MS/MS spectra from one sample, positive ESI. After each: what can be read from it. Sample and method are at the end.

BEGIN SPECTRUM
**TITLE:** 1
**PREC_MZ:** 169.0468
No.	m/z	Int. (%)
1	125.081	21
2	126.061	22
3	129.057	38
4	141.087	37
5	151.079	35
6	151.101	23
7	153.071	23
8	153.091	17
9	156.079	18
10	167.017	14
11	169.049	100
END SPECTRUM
Composition C6H10NaO4+; not identified further. Another ion of the same compound would help confirm this. Much of the strong signal is not assigned to this ion. Elutes at 1.1 min.

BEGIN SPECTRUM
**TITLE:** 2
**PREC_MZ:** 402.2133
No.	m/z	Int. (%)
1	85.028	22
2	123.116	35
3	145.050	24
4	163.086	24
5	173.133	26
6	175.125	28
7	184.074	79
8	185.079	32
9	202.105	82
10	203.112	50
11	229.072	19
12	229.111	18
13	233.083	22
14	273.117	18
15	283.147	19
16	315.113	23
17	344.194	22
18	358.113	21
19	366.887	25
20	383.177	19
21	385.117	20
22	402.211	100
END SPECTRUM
No confident formula. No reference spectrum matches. Elutes at 2.2 min.

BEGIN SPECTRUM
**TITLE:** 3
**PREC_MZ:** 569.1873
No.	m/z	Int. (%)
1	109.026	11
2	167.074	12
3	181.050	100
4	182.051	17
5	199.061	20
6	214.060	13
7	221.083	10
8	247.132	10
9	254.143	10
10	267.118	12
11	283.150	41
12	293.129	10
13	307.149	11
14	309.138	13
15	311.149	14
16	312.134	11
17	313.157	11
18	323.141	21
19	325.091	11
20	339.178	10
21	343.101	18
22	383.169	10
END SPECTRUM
Ion formula probably C26H33O14+. Elutes at 2.5 min.
Peaks:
- 181.050 C9H9O4+
- 199.061 C9H11O5+
- 221.083 C12H13O4+
- 247.132 C15H19O3+
- 267.118 C21H15+
- 283.150 C22H19+
- 293.129 C23H17+
- 307.149 C24H19+
- 311.149 C16H23O6+
- 313.157 C23H21O+
- 323.141 C24H19O+
- 325.091 C15H17O8+
- 343.101 C15H19O9+
- 383.169 C19H27O8+

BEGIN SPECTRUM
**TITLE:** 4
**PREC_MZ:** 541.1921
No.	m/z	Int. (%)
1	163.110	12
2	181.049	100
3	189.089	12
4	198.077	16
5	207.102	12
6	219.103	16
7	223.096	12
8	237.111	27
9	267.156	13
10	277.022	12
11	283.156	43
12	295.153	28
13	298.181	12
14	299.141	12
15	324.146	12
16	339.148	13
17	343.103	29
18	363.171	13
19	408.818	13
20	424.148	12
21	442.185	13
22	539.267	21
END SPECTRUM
Ion formula probably C25H33O13+. Elutes at 2.8 min.
Peaks:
- 163.110 C11H15O+
- 181.049 C9H9O4+
- 189.089 C12H13O2+
- 207.102 C12H15O3+
- 219.103 C13H15O3+
- 223.096 C12H15O4+
- 237.111 C13H17O4+
- 267.156 C15H23O4+
- 277.022 C9H9O10+
- 283.156 C15H23O5+
- 295.153 C16H23O5+
- 299.141 C22H19O+
- 343.103 C15H19O9+

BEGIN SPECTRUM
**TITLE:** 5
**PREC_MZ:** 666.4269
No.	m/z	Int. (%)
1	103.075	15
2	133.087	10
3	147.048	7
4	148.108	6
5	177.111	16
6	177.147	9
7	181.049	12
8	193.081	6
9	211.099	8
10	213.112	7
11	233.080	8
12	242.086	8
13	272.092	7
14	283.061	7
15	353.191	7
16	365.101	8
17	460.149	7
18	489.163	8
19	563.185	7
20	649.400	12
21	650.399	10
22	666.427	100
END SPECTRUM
Ion formula probably C29H64NO15+. Elutes at 3.3 min.
Peaks:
- 103.075 C5H11O2+
- 133.087 C6H13O3+
- 177.111 C8H17O4+
- 177.147 C9H21O3+
- 181.049 C9H9O4+
- 213.112 C11H17O4+
- 233.080 C13H13O4+
- 242.086 C7H16NO8+
- 272.092 C15H14NO4+
- 353.191 C26H25O+
- 649.400 C29H61O15+ (loss of NH3)
- 650.399 C28H60NO15+ (loss of CH4)
- 666.427 precursor

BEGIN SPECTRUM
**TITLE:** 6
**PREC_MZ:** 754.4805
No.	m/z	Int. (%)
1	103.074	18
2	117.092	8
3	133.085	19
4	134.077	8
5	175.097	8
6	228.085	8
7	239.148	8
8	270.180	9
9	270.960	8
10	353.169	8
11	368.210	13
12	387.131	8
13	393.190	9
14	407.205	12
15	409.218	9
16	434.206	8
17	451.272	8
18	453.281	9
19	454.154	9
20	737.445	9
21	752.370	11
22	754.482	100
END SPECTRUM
Ion formula probably C33H72NO17+. This scan alone may not settle the call. Elutes at 3.4 min.
Peaks:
- 103.074 C5H11O2+
- 117.092 C6H13O2+
- 133.085 C6H13O3+
- 175.097 C8H15O4+
- 239.148 C10H23O6+
- 270.960 C5H3O13+
- 368.210 C19H30NO6+
- 387.131 C17H23O10+
- 393.190 C21H29O7+
- 737.445 C33H69O17+ (loss of NH3)
- 754.482 precursor

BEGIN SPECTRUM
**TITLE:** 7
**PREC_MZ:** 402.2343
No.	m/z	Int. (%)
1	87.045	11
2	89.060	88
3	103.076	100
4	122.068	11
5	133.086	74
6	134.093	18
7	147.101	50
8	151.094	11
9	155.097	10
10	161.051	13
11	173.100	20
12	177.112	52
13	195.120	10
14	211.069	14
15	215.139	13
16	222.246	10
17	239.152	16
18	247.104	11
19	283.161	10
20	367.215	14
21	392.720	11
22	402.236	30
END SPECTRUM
Small ions: 89.060 C4H9O2+, 87.045 C4H7O2+. No confident formula. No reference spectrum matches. Elutes at 3.4 min.

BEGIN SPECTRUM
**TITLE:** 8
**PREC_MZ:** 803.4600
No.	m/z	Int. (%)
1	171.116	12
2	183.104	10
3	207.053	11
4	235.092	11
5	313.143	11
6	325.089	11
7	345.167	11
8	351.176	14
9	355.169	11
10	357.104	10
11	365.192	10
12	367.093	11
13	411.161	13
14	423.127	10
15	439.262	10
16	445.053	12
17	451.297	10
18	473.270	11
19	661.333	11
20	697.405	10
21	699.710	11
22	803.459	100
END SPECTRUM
Ion formula probably C35H72NaO18+. Another ion of the same compound would help confirm this. Elutes at 3.5 min.

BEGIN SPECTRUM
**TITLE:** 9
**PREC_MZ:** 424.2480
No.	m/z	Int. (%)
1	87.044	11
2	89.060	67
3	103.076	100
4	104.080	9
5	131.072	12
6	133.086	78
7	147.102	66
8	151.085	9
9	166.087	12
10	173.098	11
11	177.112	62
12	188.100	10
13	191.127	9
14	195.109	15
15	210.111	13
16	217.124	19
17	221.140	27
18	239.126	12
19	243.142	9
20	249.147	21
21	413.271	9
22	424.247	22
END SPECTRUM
Small ions: 89.060 C4H9O2+, 87.044 C4H7O2+. No confident formula. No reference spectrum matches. Elutes at 3.5 min.

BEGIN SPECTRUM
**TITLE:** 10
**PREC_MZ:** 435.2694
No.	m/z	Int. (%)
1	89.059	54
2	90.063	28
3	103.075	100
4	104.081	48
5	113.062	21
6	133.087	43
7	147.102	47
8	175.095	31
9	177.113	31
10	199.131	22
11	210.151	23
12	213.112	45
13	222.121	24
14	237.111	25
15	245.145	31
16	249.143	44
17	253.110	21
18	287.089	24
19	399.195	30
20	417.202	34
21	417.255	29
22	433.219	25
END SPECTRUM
Small ions: 113.062 C6H9O2+, 89.059 C4H9O2+. No confident formula. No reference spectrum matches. Elutes at 3.5 min.

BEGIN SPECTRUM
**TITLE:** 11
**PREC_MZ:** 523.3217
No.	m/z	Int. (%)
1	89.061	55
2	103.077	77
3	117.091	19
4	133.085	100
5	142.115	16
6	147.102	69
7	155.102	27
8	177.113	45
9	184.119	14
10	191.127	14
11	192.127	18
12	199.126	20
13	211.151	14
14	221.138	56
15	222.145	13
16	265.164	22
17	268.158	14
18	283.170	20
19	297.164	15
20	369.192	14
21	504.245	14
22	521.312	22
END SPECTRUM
Small ions: 103.077 C5H11O2+, 89.061 C4H9O2+. No confident formula. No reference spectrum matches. Elutes at 3.7 min.

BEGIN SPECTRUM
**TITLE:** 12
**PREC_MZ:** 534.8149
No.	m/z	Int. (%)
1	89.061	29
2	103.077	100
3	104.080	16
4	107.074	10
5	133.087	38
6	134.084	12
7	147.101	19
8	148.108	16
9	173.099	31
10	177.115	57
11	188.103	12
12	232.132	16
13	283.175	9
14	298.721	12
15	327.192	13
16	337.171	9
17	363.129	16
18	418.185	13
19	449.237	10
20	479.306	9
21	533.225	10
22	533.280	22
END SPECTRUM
Small ions: 103.077 C5H11O2+, 89.061 C4H9O2+. No confident formula. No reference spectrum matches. Elutes at 3.7 min.

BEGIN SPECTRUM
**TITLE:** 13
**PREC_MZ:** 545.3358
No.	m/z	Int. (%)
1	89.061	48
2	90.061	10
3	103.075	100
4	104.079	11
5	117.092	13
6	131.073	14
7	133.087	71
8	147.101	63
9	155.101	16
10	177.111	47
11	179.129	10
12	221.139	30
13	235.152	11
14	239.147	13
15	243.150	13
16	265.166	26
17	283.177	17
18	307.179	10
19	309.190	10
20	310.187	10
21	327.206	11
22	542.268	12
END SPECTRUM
Small ions: 89.061 C4H9O2+. Formula candidates: C27H50N2O7P+ (score 0.09, explains 89%). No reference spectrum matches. Elutes at 3.7 min.

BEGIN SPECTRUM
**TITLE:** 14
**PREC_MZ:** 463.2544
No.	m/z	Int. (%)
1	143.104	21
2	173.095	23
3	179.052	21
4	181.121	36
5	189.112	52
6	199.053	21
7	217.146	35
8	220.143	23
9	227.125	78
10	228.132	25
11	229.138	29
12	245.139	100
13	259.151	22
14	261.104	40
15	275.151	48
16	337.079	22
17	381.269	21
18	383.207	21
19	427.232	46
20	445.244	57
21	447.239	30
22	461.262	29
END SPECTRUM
Neutral losses: H2O to 445.244, 2 H2O to 427.232. No confident formula. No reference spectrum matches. Elutes at 4.1 min.

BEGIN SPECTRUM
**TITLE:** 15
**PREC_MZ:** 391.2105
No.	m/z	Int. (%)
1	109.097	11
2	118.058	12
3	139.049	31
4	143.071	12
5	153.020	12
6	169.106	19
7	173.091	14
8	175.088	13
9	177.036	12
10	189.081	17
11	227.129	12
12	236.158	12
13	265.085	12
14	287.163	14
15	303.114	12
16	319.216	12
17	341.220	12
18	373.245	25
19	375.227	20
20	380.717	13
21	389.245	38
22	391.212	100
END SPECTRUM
No confident formula. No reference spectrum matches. Elutes at 4.7 min.

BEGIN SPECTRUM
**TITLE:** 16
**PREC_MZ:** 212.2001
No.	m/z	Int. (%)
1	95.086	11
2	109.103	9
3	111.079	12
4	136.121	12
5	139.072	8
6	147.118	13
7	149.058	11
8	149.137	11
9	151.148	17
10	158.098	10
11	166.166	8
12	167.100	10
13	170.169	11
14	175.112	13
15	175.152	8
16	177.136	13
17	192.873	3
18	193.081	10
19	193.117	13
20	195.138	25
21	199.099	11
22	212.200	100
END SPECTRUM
Small ions: 95.086 C7H11+. No confident formula. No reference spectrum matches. Elutes at 4.9 min.

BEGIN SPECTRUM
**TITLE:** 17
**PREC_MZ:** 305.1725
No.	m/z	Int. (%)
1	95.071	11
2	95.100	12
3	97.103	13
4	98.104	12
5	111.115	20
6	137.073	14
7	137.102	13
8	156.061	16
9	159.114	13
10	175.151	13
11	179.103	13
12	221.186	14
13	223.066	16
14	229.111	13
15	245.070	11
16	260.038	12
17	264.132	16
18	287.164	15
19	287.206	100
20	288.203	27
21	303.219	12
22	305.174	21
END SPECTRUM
Neutral losses: H2O to 287.164, C6H10O4 to 159.114. Small ions: 111.115 C8H15+, 97.103 C7H13+. No confident formula. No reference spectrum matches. Elutes at 5.0 min.

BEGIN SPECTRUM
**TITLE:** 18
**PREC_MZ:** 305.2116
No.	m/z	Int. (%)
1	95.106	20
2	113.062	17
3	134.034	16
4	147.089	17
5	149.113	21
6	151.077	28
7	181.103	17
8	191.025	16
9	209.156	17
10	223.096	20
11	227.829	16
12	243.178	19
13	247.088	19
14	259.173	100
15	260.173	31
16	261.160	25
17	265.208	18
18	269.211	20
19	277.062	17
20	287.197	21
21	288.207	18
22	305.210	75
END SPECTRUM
Neutral losses: C2H6O to 259.173. Small ions: 113.062 C6H9O2+. No confident formula. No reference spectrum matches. Elutes at 5.5 min.

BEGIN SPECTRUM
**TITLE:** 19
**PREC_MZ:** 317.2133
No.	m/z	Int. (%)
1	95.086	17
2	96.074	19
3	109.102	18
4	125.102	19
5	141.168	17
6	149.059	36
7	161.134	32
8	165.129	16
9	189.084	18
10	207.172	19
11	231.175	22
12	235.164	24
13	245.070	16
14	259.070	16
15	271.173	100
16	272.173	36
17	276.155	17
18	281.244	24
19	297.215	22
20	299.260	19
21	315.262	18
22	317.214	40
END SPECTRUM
Neutral losses: C2H6O to 271.173. Small ions: 109.102 C8H13+, 95.086 C7H11+. No confident formula. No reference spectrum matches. Elutes at 5.5 min.

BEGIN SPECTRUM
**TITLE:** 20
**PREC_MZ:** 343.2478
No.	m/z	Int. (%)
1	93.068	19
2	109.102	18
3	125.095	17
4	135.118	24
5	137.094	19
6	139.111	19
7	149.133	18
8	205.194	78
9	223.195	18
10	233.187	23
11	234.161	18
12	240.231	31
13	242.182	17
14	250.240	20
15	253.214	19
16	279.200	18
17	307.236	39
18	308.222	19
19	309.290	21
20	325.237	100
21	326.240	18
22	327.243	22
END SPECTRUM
Neutral losses: H2O to 325.237. Small ions: 149.133 C11H17+, 135.118 C10H15+. No confident formula. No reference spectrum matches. Elutes at 5.6 min.

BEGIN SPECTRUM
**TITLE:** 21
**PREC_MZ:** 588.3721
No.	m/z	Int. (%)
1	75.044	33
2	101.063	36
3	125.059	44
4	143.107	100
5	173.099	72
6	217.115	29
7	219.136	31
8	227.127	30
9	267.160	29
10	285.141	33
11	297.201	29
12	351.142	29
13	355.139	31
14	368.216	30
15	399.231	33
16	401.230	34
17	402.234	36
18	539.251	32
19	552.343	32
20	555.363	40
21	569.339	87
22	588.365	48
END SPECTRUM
Small ions: 75.044 C3H7O2+. No confident formula. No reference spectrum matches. Elutes at 5.7 min.

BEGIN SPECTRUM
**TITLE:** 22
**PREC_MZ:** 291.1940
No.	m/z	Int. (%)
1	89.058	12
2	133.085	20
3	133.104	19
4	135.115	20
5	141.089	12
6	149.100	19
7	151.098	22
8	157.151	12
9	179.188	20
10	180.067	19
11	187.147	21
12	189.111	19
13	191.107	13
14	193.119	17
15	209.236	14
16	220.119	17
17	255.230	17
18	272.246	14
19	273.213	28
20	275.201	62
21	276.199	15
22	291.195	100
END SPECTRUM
Small ions: 89.058 C4H9O2+. No confident formula. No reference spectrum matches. Elutes at 5.8 min.

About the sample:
Organism or sample type: Homo sapiens
Mass spectrometer: maXis
This injection: method: reverse phase C18, positive ESI, Maxis Impact II; material: skin swab, upper back; clinical group: healthy; time: Week 8
Study: Lululemon clothes study
